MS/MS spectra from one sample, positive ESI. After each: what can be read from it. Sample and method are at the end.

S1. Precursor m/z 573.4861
79.0544 14 = C6H7+
81.0700 42 = C6H9+
83.0856 19 = C6H11+
85.1012 20 = C6H13+
91.0542 9 = C7H7+
93.0699 20 = C7H9+
95.0855 54 = C7H11+
97.1012 13 = C7H13+
98.9842 11
105.0699 6 = C8H9+
107.0855 12 = C8H11+
109.1012 27 = C8H13+
111.1169 3
119.0857 7 = C9H11+
121.1012 15 = C9H13+
123.1168 14 = C9H15+
133.1012 6 = C10H13+
135.1167 10 = C10H15+
137.1326 6 = C10H17+
147.1169 4 = C11H15+
149.1326 5 = C11H17+
155.0104 32
239.2368 11 = C16H31O+
313.2729 100 = C19H37O3+
314.2764 25
315.2799 4
447.3471 9 = C28H47O4+
573.4876 37 = C37H65O4+ (precursor)
-> Tentative composition C37H65O4+. Retention time: 300 s.

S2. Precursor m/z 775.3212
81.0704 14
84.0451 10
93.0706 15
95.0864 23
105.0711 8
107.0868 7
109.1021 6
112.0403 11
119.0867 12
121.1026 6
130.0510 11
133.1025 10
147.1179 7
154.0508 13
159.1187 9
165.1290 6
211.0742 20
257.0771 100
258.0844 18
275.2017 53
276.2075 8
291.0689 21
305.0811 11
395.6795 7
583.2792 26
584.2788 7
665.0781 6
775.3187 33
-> Low-mass fragments fit 154.0508 C7H8NO3+, 109.1021 C8H13+, 95.0864 C7H11+, 93.0706 C7H9+, 84.0451 C4H6NO+, 81.0704 C6H9+. No confident formula. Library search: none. Retention time: 257 s.

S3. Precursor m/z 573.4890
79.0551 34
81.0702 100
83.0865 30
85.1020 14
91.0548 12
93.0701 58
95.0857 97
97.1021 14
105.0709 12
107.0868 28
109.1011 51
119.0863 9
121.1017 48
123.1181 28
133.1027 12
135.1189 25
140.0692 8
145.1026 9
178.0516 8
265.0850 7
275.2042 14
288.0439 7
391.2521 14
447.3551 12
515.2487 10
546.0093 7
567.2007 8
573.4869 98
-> Low-mass fragments fit 121.1017 C9H13+, 119.0863 C9H11+, 109.1011 C8H13+, 97.1021 C7H13+, 95.0857 C7H11+, 93.0701 C7H9+, 91.0548 C7H7+, 85.1020 C6H13+, 81.0702 C6H9+, 79.0551 C6H7+. No confident formula. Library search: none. Retention time: 231 s.

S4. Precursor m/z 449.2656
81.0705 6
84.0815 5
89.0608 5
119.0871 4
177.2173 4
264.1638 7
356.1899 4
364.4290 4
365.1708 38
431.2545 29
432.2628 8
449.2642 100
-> Mass differences fit H2O to 431.2545. Low-mass fragments fit 84.0815 C5H10N+, 81.0705 C6H9+. No confident formula. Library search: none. Retention time: 222 s.

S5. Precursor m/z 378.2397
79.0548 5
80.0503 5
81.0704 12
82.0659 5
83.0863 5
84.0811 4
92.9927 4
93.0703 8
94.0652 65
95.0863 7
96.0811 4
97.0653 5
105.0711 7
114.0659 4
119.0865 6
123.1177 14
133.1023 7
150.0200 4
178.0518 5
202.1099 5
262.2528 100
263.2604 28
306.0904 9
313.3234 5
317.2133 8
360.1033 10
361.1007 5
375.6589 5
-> Ion formula C18H37NO5P+; adduct and structure open. Retention time: 275 s.

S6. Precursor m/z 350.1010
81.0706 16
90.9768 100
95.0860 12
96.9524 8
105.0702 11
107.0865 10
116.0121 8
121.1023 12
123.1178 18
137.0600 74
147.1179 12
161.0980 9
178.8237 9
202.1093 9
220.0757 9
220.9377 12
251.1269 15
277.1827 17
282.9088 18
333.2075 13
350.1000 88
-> Low-mass fragments fit 105.0702 C8H9+, 95.0860 C7H11+, 81.0706 C6H9+. No confident formula. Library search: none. Retention time: 248 s.

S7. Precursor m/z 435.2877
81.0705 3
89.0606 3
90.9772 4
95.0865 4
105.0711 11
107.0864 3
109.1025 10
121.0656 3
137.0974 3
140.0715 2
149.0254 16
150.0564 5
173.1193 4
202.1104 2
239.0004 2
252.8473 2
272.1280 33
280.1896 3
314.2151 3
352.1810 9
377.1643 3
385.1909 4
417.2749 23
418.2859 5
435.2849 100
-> Low-mass fragments fit 140.0715 C7H10NO2+, 121.0656 C8H9O+, 107.0864 C8H11+, 89.0606 C4H9O2+, 81.0705 C6H9+. No confident formula. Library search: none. Retention time: 230 s.

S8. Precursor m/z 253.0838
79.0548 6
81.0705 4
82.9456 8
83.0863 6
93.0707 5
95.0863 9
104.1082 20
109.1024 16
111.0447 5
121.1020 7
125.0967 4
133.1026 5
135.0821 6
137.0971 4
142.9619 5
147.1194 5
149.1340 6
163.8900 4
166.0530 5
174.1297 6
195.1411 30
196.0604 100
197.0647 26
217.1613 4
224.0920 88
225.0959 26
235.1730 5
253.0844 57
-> Ion formula C14H14NaO3+; adduct and structure open. This ion alone may not settle the call. Some main peaks are unassigned, so the spectrum may be mixed. Retention time: 261 s.

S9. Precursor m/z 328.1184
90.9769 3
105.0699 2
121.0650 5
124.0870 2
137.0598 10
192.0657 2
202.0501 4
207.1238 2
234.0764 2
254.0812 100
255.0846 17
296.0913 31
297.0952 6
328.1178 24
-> Mass differences fit CH4O to 296.0913. Formula candidates: C18H18NO5+ (67% of fragment height). Top candidate: [M+H]+ of C18H17NO5. Under C18H18NO5+: main product ions: 296.0913 C17H14NO4+, 254.0812 C15H12NO3+, 137.0598 C8H9O2+, 121.0650 C8H9O+. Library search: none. Retention time: 248 s.

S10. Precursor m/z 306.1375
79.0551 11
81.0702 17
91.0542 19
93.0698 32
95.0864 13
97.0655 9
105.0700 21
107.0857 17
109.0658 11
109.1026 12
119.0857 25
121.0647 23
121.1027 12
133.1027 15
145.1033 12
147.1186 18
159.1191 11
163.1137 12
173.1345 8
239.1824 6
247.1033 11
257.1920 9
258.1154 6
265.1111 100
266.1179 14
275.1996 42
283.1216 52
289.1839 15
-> Low-mass fragments fit 119.0857 C9H11+, 107.0857 C8H11+, 105.0700 C8H9+, 97.0655 C6H9O+, 95.0864 C7H11+, 93.0698 C7H9+, 91.0542 C7H7+, 81.0702 C6H9+, 79.0551 C6H7+. Often a marker: 91.0542 (benzyl or tropylium); isomers are possible. No confident formula. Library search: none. Retention time: 243 s.

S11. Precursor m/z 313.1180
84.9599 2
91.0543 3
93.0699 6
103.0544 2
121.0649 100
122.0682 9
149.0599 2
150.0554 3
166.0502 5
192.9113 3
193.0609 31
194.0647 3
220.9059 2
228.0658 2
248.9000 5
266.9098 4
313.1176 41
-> Formula candidates: C17H17N2O4+ (73% of fragment height). Top candidate: [M+H]+ of C17H16N2O4. Under C17H17N2O4+: fragment formulas: 193.0609 C9H9N2O3+, 166.0502 C8H8NO3+, 121.0649 C8H9O+, 93.0699 C7H9+. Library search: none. Retention time: 226 s.

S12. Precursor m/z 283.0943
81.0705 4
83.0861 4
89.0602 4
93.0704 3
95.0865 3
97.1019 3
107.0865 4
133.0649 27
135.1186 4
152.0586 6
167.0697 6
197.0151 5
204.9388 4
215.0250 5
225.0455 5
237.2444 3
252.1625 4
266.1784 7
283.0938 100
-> Low-mass fragments fit 107.0865 C8H11+, 97.1019 C7H13+, 93.0704 C7H9+, 89.0602 C4H9O2+, 83.0861 C6H11+, 81.0705 C6H9+. Formula candidates: C10H20O7P+ (47% of fragment height). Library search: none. Retention time: 240 s.

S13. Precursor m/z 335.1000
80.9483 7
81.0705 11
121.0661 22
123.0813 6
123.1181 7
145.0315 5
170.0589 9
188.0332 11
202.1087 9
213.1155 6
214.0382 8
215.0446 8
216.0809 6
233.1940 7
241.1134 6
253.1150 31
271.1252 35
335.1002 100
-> Low-mass fragments fit 123.0813 C8H11O+, 81.0705 C6H9+. No confident formula. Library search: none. Retention time: 226 s.

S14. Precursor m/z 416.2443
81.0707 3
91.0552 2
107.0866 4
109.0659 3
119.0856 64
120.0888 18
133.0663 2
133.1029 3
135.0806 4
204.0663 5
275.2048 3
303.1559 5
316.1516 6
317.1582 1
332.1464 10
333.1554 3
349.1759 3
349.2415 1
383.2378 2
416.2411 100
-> Low-mass fragments fit 135.0806 C9H11O+, 119.0856 C9H11+. No confident formula. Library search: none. Retention time: 298 s.

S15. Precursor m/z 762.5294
79.0551 9 = C6H7+
81.0708 22 = C6H9+
83.0862 10 = C6H11+
84.9137 4
85.1021 6 = C6H13+
93.0709 21 = C7H9+
95.0856 35 = C7H11+
97.1018 7 = C7H13+
103.9084 4
105.0709 4
107.0866 6
109.1020 7 = C8H13+
114.8624 5
117.0714 6
120.9673 10
121.1027 19
123.1177 7 = C9H15+
133.1024 8
135.1181 7
164.0092 6
184.0770 6
276.0632 5 = C10H15NO6P+
277.1480 5
457.2377 6
573.4872 100 = C37H65O4+
574.4941 42 = C33H69NO4P+
575.5042 39 = C37H67O4+
586.5244 5
-> Tentative composition C40H77NO10P+. Class: Glycerophospholipids. Confidence 0.85. Retention time: 269 s.

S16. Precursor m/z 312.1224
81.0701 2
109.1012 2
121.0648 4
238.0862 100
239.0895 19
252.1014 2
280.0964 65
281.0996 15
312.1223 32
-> Mass differences fit CH4O to 280.0964. Formula candidates: C10H22N3O6S+ (76% of fragment height). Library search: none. Retention time: 295 s.

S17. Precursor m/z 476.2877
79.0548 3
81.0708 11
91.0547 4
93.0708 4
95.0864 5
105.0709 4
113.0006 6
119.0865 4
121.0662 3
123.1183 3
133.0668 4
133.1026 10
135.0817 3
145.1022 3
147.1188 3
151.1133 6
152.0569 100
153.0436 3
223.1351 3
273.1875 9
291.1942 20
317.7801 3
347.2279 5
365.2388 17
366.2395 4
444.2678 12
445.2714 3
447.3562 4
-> Low-mass fragments fit 95.0864 C7H11+, 81.0708 C6H9+. No confident formula. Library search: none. Retention time: 249 s.

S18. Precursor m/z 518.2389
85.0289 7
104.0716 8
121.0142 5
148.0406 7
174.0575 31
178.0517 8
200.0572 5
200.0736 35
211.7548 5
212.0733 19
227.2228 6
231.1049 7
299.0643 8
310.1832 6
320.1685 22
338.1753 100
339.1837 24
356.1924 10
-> Mass differences fit C6H12O6 to 338.1753. Low-mass fragments fit 85.0289 C4H5O2+. No confident formula. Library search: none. Retention time: 219 s.

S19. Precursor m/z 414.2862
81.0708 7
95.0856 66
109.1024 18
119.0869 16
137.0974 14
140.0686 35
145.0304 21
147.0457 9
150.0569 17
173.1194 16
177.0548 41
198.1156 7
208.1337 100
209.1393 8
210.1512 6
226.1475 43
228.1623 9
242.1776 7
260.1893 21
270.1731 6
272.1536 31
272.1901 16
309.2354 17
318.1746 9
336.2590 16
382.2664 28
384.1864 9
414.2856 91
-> Tentative composition C22H40NO6+. This scan alone may not settle the call. Retention time: 230 s.

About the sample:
Organism: Zea mays
MS platform: Q-Exactive
Preparation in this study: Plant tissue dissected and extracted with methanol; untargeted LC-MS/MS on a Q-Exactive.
Extract: methanol
Material: corn plant tissue
Treatment: untreated control
Title: Corn-Bacillus Interaction V
Keywords: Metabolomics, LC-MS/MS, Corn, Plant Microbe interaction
